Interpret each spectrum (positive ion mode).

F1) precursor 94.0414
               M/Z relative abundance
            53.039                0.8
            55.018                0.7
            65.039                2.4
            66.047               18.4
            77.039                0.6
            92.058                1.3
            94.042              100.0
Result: Losses from the precursor: CO to 66.047. By mass alone: 65.039 C5H5+. Retention time: 1097 s.

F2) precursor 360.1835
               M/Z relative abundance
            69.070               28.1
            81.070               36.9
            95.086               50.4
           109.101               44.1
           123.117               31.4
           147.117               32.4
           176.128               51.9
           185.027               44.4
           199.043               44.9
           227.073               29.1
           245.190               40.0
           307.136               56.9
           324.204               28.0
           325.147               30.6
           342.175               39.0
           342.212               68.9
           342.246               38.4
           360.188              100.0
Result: Best ion formula, uncertain: C17H30NO5S+. Estimated probability 0.60. Retention time: 1097 s.
Peak formulas, by exact mass: m/z 69.070 C5H9+ | m/z 81.070 C6H9+ | m/z 95.086 C7H11+ | m/z 109.101 C8H13+ | m/z 123.117 C9H15+ | m/z 147.117 C11H15+ | m/z 176.128 C8H18NO3+ | m/z 185.027 C8H9O3S+ | m/z 199.043 C9H11O3S+ | m/z 227.073 C11H15O3S+ | m/z 307.136 C17H23O3S+ loss of 2 H2O + NH3 | m/z 325.147 C17H25O4S+ loss of H2O + NH3 | m/z 342.175 C17H28NO4S+ loss of H2O | m/z 360.188 C17H30NO5S+ (precursor)

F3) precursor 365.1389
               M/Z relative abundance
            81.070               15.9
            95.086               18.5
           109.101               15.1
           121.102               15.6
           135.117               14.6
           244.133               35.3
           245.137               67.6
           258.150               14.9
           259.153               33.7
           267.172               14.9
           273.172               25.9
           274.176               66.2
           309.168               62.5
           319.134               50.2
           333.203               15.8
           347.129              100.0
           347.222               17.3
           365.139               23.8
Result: Losses from the precursor: H2O to 347.129, CH2O2 to 319.134. By mass alone: 135.117 C10H15+, 121.102 C9H13+, 109.101 C8H13+, 95.086 C7H11+, 81.070 C6H9+. Retention time: 1091 s.

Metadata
Mass spectrometer: Q Exactive HF
Study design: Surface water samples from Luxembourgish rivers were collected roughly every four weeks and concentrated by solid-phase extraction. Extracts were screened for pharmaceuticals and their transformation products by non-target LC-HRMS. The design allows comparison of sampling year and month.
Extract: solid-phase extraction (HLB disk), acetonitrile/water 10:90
Material: river surface water
Method: LC-HRMS Q Exactive HF, positive mode
Setting: river, Luxembourg monitoring
Data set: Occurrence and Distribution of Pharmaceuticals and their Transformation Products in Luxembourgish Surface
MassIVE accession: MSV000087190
